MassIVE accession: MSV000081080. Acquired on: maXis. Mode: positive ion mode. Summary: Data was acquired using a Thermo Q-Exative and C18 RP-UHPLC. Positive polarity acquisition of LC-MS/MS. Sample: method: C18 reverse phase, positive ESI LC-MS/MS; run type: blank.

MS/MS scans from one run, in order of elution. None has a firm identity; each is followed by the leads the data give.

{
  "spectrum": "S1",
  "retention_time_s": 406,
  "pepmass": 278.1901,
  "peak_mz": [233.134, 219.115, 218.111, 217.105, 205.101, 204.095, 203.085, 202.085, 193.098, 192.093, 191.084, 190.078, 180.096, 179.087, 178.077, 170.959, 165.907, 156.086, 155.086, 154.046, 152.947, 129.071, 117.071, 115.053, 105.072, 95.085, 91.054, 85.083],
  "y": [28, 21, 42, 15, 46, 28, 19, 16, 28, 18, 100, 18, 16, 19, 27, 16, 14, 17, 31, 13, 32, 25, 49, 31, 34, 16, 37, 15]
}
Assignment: The ion is C20H24N+. Some main peaks are unassigned, so the spectrum may be mixed.

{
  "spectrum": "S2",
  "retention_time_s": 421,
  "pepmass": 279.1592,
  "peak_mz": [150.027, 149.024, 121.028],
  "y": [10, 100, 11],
  "label": ["", "C8H5O3+", "C7H5O2+"]
}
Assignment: [M+H]+ of C16H22O4; a weak lead is Dibutyl phthalate, CCCCOC(=O)c1ccccc1C(=O)OCCCC or something close to it. Likely class: Benzene and substituted derivatives. Estimated probability 0.52.
Candidates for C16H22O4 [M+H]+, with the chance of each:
- Dibutyl phthalate, CCCCOC(=O)c1ccccc1C(=O)OCCCC: 0.52
- Diisobutyl phthalate, CC(C)COC(=O)c1ccccc1C(=O)OCC(C)C: 0.15
- MEHP, CCCCC(CC)COC(=O)c1ccccc1C(=O)O: 0.03
- other: 0.30

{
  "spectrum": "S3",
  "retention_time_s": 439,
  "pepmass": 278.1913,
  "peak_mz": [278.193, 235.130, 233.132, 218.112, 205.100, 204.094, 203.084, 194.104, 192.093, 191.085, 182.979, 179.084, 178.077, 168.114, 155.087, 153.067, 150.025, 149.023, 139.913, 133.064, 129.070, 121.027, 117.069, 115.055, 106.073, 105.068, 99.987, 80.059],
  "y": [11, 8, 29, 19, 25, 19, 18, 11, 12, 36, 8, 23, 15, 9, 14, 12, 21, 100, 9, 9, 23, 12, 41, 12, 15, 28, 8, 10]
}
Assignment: The ion is C20H24N+. Some main peaks are unassigned, so the spectrum may be mixed.

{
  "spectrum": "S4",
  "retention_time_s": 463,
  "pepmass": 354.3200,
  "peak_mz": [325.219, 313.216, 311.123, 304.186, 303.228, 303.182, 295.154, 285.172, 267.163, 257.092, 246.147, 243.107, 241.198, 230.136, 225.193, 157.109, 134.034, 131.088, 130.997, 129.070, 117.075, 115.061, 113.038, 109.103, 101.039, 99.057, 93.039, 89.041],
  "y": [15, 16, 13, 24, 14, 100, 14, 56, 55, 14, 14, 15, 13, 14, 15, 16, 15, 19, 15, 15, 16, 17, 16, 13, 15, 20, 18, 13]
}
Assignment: Low-mass fragments fit 129.070 C10H9+, 101.039 C8H5+.

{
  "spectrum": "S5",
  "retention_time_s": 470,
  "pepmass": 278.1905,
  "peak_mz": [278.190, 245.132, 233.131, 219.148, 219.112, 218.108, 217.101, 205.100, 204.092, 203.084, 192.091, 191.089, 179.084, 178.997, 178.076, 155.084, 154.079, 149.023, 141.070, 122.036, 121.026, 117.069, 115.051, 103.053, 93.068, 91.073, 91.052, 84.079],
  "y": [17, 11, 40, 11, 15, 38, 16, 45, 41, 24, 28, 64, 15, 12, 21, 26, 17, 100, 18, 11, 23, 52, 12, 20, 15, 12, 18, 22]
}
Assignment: The ion is C20H24N+. This scan alone may not settle the call. Some main peaks are unassigned, so the spectrum may be mixed.

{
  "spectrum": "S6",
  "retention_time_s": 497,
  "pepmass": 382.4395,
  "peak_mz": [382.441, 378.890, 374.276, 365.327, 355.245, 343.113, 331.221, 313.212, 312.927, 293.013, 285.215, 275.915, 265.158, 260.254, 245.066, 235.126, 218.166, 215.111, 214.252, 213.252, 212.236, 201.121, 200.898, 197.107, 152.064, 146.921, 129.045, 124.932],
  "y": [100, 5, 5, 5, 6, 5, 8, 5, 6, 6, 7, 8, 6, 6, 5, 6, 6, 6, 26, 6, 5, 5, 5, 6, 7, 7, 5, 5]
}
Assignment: Ion formula probably C26H56N+. This scan alone may not settle the call.

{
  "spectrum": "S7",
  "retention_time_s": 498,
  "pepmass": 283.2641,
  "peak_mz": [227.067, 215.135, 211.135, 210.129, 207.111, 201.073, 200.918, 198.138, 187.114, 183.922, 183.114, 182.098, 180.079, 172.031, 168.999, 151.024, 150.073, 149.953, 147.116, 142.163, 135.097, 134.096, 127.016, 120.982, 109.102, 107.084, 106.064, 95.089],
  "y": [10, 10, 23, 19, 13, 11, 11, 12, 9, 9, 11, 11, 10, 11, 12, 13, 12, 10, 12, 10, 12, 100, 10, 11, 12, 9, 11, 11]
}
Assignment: Ion formula probably C18H35O2+. This scan alone may not settle the call. Some main peaks are unassigned, so the spectrum may be mixed.

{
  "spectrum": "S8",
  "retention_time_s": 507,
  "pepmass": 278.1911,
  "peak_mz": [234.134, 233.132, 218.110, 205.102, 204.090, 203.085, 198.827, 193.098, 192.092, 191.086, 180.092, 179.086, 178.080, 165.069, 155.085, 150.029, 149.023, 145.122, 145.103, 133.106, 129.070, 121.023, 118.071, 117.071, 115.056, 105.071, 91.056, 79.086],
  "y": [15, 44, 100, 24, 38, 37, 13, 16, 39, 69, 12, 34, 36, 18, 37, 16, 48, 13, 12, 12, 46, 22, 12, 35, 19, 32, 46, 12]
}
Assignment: The ion is C20H24N+.

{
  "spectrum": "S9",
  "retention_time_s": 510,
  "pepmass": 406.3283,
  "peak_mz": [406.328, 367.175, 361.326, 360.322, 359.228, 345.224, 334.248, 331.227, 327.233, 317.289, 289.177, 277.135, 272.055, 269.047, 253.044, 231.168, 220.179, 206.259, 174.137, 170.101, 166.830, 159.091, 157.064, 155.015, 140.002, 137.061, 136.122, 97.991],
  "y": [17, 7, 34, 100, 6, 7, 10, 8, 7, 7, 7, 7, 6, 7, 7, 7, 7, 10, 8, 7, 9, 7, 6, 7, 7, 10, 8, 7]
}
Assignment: The ion is C25H44NO3+. This scan alone may not settle the call.

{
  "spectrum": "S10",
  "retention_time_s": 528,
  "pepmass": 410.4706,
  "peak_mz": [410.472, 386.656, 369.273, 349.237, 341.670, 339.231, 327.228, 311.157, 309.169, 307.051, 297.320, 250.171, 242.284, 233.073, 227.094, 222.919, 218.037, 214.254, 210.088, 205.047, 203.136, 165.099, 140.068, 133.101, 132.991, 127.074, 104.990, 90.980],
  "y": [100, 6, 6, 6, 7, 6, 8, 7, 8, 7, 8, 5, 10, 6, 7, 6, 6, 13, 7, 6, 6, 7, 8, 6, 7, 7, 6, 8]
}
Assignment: Ion formula probably C28H60N+. This scan alone may not settle the call.

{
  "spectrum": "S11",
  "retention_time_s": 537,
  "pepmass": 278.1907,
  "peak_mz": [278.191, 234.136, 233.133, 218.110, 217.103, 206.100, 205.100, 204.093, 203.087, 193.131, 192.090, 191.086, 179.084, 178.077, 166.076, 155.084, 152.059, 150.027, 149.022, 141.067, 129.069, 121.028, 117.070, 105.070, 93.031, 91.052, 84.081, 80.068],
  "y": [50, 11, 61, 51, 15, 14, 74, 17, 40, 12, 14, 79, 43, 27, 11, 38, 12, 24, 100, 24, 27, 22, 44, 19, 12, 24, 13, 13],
  "label": ["C20H24N+ precursor", "", "C18H17+ loss of C2H7N", "", "", "", "C16H13+ loss of C4H11N", "", "", "", "", "C15H11+ loss of C5H13N", "C14H11+ loss of C6H13N", "", "", "", "", "", "", "", "C10H9+", "", "C9H9+", "C8H9+", "", "", "C5H10N+", ""]
}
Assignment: The ion is C20H24N+. Likely class: Dibenzocycloheptenes. Estimated probability 1.00.

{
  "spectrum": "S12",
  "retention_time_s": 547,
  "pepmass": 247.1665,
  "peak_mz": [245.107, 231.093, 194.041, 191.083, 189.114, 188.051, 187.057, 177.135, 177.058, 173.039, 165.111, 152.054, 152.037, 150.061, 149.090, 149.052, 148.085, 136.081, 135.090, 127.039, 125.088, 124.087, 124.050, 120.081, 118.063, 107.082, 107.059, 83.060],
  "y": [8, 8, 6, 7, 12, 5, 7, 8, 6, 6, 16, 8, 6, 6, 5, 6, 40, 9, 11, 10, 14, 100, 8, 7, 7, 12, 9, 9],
  "label": ["", "", "", "", "C10H13N4+ loss of C2H6N2", "", "", "", "", "", "", "", "", "", "", "", "", "", "", "", "", "C6H10N3+", "", "C8H10N+", "", "", "C6H7N2+", "C4H7N2+"]
}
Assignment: The ion is C12H19N6+. This scan alone may not settle the call. Estimated probability 0.93.

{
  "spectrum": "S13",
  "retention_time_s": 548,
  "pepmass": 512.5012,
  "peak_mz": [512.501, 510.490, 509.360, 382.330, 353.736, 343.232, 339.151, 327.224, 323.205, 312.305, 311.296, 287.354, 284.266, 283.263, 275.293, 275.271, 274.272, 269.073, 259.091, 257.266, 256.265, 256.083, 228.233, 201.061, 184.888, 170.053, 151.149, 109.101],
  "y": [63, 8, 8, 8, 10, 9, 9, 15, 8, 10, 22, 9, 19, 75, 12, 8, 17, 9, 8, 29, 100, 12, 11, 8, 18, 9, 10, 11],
  "label": ["C32H66NO3+ precursor", "", "", "", "", "", "", "", "", "", "C20H39O2+", "", "", "C18H35O2+", "", "C20H35+", "C16H36NO2+", "", "", "", "C16H34NO+", "", "C14H30NO+", "", "", "", "C11H19+", "C8H13+"]
}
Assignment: Ion formula probably C32H66NO3+. This scan alone may not settle the call. Estimated probability 0.90.

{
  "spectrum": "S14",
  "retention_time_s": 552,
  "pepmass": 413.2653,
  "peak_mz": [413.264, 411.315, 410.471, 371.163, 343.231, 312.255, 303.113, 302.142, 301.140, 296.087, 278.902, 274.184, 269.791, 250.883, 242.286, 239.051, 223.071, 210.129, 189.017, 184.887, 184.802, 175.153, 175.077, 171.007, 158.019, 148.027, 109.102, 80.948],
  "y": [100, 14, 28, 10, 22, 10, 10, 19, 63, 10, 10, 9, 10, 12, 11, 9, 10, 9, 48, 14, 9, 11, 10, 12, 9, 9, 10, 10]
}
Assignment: [M+Na]+ of C24H38O4; a weak lead is Diisooctyl phthalate, CC(C)CCCCCOC(=O)c1ccccc1C(=O)OCCCCCC(C)C or something close to it.

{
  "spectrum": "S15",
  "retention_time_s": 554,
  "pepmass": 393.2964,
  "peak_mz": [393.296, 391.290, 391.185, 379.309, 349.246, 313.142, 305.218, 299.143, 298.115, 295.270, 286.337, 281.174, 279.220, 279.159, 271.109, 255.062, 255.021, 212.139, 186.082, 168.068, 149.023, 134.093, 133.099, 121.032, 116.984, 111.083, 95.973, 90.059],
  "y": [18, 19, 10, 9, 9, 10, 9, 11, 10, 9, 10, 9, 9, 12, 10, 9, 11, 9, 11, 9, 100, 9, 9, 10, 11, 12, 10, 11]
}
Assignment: Ion formula probably C22H42NaO4+. The call may need more than this one scan.
